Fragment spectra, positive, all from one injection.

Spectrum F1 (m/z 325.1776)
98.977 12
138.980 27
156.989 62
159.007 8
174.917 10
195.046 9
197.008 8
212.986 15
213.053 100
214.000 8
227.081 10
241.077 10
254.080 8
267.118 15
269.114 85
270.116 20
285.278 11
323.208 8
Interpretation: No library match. Candidate ion formulas, none certain: C14H30O6P+ (score 0.19, explains 46%). Precursor loses C4H8 to 269.114. tR 353 s.

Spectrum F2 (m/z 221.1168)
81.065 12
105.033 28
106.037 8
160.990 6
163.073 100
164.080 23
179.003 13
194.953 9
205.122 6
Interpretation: The ion is C13H17O3+. A better scan would help confirm this. Much of the strong signal is not assigned to this ion. tR 371 s.

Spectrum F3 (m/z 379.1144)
105.033 14 C7H5O+
163.074 88
164.079 12
379.118 100 precursor
Interpretation: Ion C20H20NaO6+, likely [M+Na]+ of C20H20O6; structure open. Class: Benzene and substituted derivatives. (p = 0.78). tR 361 s.
Candidates for C20H20O6 [M+Na]+, with the chance of each: 0.06 CC(COC(=O)C(C)OC(=O)c1ccccc1)OC(=O)c1ccccc1 (in silico) | 0.04 CC(COC(=O)c1ccccc1)OC(=O)C(C)OC(=O)c1ccccc1 (in silico) | 0.90 none of these

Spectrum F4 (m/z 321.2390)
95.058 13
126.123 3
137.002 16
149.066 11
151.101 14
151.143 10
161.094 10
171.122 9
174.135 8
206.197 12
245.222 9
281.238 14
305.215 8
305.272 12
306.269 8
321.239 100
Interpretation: Best ion formula, uncertain: C20H33O3+. A better scan would help confirm this. tR 364 s.

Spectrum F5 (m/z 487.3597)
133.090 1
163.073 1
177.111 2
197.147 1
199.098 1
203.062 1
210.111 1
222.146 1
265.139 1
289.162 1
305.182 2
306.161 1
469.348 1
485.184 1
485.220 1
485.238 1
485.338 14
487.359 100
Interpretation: The ion is C25H52NaO7+. This ion alone may not settle the call. tR 391 s.

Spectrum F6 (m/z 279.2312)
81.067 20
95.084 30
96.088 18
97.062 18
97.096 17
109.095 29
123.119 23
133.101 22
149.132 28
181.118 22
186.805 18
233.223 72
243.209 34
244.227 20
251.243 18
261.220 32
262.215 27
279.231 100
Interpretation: The ion is C18H31O2+. tR 389 s.

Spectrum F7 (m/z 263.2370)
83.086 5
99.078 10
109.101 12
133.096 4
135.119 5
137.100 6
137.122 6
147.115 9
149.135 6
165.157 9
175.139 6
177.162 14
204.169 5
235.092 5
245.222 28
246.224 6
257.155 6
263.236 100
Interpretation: The ion is C18H31O+. tR 374 s.

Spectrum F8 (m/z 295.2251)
93.068 6
95.046 5
97.101 4 C7H13+
107.088 6
147.113 7
149.133 5 C11H17+
151.113 5 C10H15O+
161.134 7 C12H17+
163.143 5
165.118 5
171.116 5
179.144 11 C12H19O+
189.122 6
241.202 4
277.151 7
277.213 100 C18H29O2+ (loss of H2O)
278.222 40
295.221 16
Interpretation: The ion is C18H31O3+. (p = 0.99). tR 367 s.

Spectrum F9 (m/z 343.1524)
105.034 11 C7H5O+
163.075 100 C10H11O2+
164.077 10
Interpretation: Tentatively Di(propylene glycol) dibenzoate, CC(COCC(C)OC(=O)c1ccccc1)OC(=O)c1ccccc1 (C20H22O5, [M+H]+). Class: Benzene and substituted derivatives. (p = 0.61). tR 359 s.
Candidates for C20H22O5 [M+H]+, with the chance of each: 0.61 Di(propylene glycol) dibenzoate, CC(COCC(C)OC(=O)c1ccccc1)OC(=O)c1ccccc1 | 0.11 2-(2-benzoyloxypropoxy)propyl benzoate, CC(COC(=O)c1ccccc1)OCC(C)OC(=O)c1ccccc1 | 0.10 3-(3-benzoyloxypropoxy)propyl benzoate, O=C(OCCCOCCCOC(=O)c1ccccc1)c1ccccc1 | 0.09 2-(1-benzoyloxypropan-2-yloxy)propyl benzoate, CC(COC(=O)c1ccccc1)OC(C)COC(=O)c1ccccc1 | 0.09 none of these

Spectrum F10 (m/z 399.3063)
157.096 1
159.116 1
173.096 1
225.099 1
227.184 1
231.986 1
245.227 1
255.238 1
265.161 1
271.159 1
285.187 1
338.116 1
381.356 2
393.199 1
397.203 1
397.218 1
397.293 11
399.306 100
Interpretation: Best ion formula, uncertain: C21H44NaO5+. This ion alone may not settle the call. tR 394 s.

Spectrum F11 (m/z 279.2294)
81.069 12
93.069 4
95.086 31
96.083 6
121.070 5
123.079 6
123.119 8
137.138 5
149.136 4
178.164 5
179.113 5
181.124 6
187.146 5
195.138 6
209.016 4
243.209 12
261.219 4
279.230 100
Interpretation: Best ion formula, uncertain: C18H31O2+. tR 354 s.

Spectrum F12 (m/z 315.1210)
105.032 14 C7H5O+ benzoyl
149.061 100 C9H9O2+
150.040 5
150.068 11
Interpretation: Likely Diethylene glycol dibenzoate, O=C(OCCOCCOC(=O)c1ccccc1)c1ccccc1 (C18H18O5, [M+H]+). A better scan would help confirm this. (p = 0.87). tR 391 s.
Candidates for C18H18O5 [M+H]+, with the chance of each: 0.87 Diethylene glycol dibenzoate, O=C(OCCOCCOC(=O)c1ccccc1)c1ccccc1 | 0.13 none of these

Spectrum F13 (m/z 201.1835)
87.046 1 C4H7O2+
89.060 10
90.060 1
95.082 2
97.065 1 C6H9O+
101.062 2
103.074 11 C5H11O2+ (loss of C7H14)
109.105 1
117.090 4 C6H13O2+ (loss of C6H12)
123.117 1 C9H15+ (loss of C3H10O2)
125.094 2
131.035 1
131.105 3
139.110 1
145.121 2 C8H17O2+ (loss of C4H8)
163.152 2
181.157 2
201.184 100 precursor
Interpretation: Ion C12H25O2+, likely [M+H]+ of C12H24O2; structure open. Class: Fatty Acyls. A better scan would help confirm this. (p = 0.92). tR 376 s.

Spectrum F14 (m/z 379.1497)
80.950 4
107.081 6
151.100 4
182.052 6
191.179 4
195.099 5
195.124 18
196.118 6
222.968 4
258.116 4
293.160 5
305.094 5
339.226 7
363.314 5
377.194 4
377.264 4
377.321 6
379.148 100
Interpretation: Best ion formula, uncertain: C21H24NaO5+. This ion alone may not settle the call. tR 388 s.

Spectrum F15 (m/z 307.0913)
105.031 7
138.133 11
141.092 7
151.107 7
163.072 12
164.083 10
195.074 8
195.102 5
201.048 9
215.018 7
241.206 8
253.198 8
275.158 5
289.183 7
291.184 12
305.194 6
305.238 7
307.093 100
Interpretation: Best ion formula, uncertain: C17H16NaO4+. A better scan would help confirm this. tR 352 s.

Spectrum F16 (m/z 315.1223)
105.033 16 C7H5O+ benzoyl
149.060 100 C9H9O2+
150.063 11
Interpretation: Likely Diethylene glycol dibenzoate, O=C(OCCOCCOC(=O)c1ccccc1)c1ccccc1 (C18H18O5, [M+H]+). (p = 0.84). tR 359 s.
Candidates for C18H18O5 [M+H]+, with the chance of each: 0.84 Diethylene glycol dibenzoate, O=C(OCCOCCOC(=O)c1ccccc1)c1ccccc1 | 0.16 none of these

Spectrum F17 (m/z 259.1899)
101.057 11
111.039 6
111.069 6
129.050 22
185.071 5
185.116 100 C10H17O3+ (loss of C4H10O)
186.115 7
203.130 13 C10H19O4+ (loss of C4H8)
203.174 4
259.193 6 precursor
Interpretation: Ion C14H27O4+, likely [M+H]+ of C14H26O4; structure open. Class: Fatty Acyls. A better scan would help confirm this. (p = 0.93). tR 372 s.
Candidates for C14H26O4 [M+H]+, with the chance of each: 0.30 dibutyladipate, CCCCOC(=O)CCCCC(=O)OCCCC | 0.15 Diisobutyl adipate, CC(C)COC(=O)CCCCC(=O)OCC(C)C | 0.03 bis(2-methylpropyl) 2,3-dimethylbutanedioate, CC(C)COC(=O)C(C)C(C)C(=O)OCC(C)C | 0.52 none of these

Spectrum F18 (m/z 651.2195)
87.038 5
125.141 5
161.135 5
163.074 10
164.083 4
307.146 7
309.173 5 C17H25O5+
336.976 5
337.045 7
337.103 100
338.097 19
353.179 5
365.119 5
365.146 13
377.249 5
435.210 5
461.252 4 C33H33O2+
615.427 5
Interpretation: The ion is C36H36NaO10+. A better scan would help confirm this. (p = 0.94). tR 364 s.

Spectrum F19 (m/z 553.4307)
83.082 5
89.060 11 C4H9O2+
113.134 9 C8H17+
131.069 6 C6H11O3+
133.086 46 C6H13O3+
177.109 42
183.205 13
221.138 12 C10H21O5+
239.153 15
265.164 10 C12H25O6+
271.264 11 C17H35O2+
283.176 14 C12H27O7+
315.289 17 C19H39O3+
327.205 6 C14H31O8+
371.228 27 C16H35O9+
465.369 6
509.396 9
553.427 100 precursor
Interpretation: Best ion formula, uncertain: C29H61O9+. (p = 0.60). tR 398 s.
Candidates for C29H60O9 [M+H]+, with the chance of each: 0.09 CCCCCCCCCCCCCOCCOCCOCCOCCOCCOCCOCCOCCO | 0.06 CC(C)CCCCCCCCCCOCCOCCOCCOCCOCCOCCOCCOCCO | 0.85 none of these

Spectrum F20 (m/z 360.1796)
105.033 15 C7H5O+
163.075 100 C10H11O2+
164.079 10
Interpretation: Tentatively Di(propylene glycol) dibenzoate, CC(COCC(C)OC(=O)c1ccccc1)OC(=O)c1ccccc1 (C20H22O5, [M+NH4]+). Class: Benzene and substituted derivatives. (p = 0.63). tR 365 s.
Candidates for C20H22O5 [M+NH4]+, with the chance of each: 0.63 Di(propylene glycol) dibenzoate, CC(COCC(C)OC(=O)c1ccccc1)OC(=O)c1ccccc1 | 0.14 2-(2-benzoyloxypropoxy)propyl benzoate, CC(COC(=O)c1ccccc1)OCC(C)OC(=O)c1ccccc1 | 0.06 2-(1-benzoyloxypropan-2-yloxy)propyl benzoate, CC(COC(=O)c1ccccc1)OC(C)COC(=O)c1ccccc1 | 0.04 3-(3-benzoyloxypropoxy)propyl benzoate, O=C(OCCCOCCCOC(=O)c1ccccc1)c1ccccc1 | 0.13 none of these

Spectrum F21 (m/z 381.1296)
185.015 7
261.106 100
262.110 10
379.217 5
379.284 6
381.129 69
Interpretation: Best ion formula, uncertain: C20H22NaO6+. A better scan would help confirm this. Much of the strong signal is not assigned to this ion. tR 380 s.

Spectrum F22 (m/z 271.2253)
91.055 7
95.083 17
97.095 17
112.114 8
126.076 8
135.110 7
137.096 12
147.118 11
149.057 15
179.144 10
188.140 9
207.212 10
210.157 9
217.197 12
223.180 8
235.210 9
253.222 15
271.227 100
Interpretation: Best ion formula, uncertain: C16H31O3+. A better scan would help confirm this. tR 355 s.

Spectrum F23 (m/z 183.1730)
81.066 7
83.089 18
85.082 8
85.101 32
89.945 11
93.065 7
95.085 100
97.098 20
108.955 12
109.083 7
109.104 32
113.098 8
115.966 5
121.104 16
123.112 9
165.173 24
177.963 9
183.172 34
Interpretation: The ion is C12H23O+. A better scan would help confirm this. tR 376 s.

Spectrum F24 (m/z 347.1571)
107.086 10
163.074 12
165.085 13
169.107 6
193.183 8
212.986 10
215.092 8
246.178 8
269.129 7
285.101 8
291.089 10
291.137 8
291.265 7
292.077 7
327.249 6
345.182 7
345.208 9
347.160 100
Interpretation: Best ion formula, uncertain: C14H29NaO6P+. This ion alone may not settle the call. tR 354 s.

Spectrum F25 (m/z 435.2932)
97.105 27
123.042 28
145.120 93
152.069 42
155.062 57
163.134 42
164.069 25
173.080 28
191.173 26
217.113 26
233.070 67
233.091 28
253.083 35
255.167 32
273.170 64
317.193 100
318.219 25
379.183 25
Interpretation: The ion is C22H43O8+. A better scan would help confirm this. Much of the strong signal is not assigned to this ion. tR 361 s.

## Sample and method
Species: Homo sapiens
Instrument: maXis
Preparation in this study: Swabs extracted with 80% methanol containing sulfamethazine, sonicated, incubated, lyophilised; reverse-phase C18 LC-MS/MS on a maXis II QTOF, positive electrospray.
This injection: clinical group: deceased; extract: 80% methanol; treatment: decomposition of donor body outdoors; material: skin swab; method: reverse phase C18, positive ESI, maXis II
Dataset: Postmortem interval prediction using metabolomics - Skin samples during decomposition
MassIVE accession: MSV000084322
